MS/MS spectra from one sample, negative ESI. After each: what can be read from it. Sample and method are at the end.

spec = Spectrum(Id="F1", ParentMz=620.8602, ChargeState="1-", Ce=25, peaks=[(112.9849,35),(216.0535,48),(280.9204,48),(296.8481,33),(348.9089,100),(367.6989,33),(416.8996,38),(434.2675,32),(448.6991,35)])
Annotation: Reads as inorganic or metal-containing ion. It comes off at 4.9 min.

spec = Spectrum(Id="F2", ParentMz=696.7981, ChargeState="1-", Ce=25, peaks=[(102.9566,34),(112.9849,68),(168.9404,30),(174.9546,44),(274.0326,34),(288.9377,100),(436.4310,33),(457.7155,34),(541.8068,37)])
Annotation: Reads as inorganic or metal-containing ion. It comes off at 5.3 min.

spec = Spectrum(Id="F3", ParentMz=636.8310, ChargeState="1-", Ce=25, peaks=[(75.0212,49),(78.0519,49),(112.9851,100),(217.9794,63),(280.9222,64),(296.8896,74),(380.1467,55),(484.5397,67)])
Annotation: Reads as inorganic or metal-containing ion. It comes off at 5.1 min.

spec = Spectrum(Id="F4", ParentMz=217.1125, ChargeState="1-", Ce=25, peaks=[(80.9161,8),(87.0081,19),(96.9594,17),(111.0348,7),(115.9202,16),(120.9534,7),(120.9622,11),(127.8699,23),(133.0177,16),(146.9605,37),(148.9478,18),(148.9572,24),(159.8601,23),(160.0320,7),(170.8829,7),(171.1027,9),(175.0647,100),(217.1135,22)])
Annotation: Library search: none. No formula scored well. Losses from the precursor: C3H6 to 175.0647. It comes off at 5.5 min.

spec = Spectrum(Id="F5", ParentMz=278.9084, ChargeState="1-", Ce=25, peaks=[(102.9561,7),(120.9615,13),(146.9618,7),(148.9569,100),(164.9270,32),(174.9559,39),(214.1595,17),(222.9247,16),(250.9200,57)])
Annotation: Reads as inorganic or metal-containing ion. The spectrum may be mixed. It comes off at 5.8 min.

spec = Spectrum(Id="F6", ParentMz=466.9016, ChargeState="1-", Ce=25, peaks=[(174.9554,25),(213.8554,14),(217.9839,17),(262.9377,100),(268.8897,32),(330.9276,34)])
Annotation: Reads as inorganic or metal-containing ion. It comes off at 5.2 min.

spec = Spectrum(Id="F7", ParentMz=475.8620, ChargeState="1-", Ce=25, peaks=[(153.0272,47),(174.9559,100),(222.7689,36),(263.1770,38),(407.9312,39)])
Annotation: Reads as inorganic or metal-containing ion. It comes off at 4.9 min.

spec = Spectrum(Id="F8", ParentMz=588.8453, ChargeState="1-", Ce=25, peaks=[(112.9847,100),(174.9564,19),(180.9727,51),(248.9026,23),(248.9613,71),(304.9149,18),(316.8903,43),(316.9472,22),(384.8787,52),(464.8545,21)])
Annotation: Reads as inorganic or metal-containing ion. The spectrum may be mixed. It comes off at 5.7 min.

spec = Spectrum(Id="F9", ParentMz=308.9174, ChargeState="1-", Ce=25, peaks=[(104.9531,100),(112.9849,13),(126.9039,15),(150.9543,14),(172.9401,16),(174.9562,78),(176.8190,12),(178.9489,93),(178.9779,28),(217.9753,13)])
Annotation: Reads as inorganic or metal-containing ion. The spectrum may be mixed. It comes off at 5.1 min.

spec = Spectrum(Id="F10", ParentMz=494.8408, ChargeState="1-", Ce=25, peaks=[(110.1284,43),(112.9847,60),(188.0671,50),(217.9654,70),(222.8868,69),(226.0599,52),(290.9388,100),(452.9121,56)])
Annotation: Reads as inorganic or metal-containing ion. It comes off at 5.6 min.

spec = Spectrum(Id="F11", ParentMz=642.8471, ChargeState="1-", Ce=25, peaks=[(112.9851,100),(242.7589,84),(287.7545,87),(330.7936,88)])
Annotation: Reads as inorganic or metal-containing ion. It comes off at 5.1 min.

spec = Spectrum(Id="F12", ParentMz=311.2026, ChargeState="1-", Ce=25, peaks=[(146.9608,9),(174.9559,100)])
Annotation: Ion formula probably C21H27O2-. Much of the strong signal is not assigned to this ion. The spectrum may be mixed. It comes off at 5.6 min.

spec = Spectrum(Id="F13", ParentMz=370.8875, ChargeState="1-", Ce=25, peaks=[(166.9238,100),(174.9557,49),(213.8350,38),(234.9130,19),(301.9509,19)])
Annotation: Reads as inorganic or metal-containing ion. It comes off at 5.1 min.

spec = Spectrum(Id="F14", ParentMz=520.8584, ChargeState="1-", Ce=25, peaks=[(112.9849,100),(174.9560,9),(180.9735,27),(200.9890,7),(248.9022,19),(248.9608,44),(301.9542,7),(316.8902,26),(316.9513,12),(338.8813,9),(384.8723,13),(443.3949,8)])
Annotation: Reads as inorganic or metal-containing ion. The spectrum may be mixed. It comes off at 5.6 min.

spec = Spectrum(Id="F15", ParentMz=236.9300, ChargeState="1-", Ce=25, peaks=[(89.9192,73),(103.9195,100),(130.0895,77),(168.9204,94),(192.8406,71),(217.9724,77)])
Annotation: Reads as inorganic or metal-containing ion. It comes off at 5.1 min.

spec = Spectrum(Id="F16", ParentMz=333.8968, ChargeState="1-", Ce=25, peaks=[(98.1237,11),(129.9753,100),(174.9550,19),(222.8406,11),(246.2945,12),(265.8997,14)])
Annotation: Reads as inorganic or metal-containing ion. The spectrum may be mixed. It comes off at 5.3 min.

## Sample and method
Species: Homo sapiens
Mass spectrometer: ABI Sciex 6600 TripleTOF
Material: Cultured cells
Strain: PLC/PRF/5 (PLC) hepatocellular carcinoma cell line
Genotype: wild type
Sample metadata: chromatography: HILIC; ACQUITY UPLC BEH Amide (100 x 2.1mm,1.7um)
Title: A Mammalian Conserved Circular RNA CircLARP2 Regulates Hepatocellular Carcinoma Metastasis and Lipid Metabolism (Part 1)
